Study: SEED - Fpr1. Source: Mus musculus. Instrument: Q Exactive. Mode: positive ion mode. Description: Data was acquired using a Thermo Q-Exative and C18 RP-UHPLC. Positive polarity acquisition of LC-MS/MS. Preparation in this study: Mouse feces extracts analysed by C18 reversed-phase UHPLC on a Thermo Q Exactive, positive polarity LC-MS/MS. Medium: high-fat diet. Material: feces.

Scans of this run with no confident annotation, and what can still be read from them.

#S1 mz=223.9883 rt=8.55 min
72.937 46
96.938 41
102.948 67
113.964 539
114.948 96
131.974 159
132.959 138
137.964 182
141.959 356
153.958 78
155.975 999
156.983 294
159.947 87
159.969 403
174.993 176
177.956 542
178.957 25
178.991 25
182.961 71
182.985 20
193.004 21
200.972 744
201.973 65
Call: Reads as inorganic or metal-containing ion.

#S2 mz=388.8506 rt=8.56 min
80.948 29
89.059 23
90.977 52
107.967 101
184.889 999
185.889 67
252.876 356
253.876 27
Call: Reads as inorganic or metal-containing ion.

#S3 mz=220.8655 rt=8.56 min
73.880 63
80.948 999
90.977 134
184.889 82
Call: Reads as inorganic or metal-containing ion. This scan alone may not settle the call.
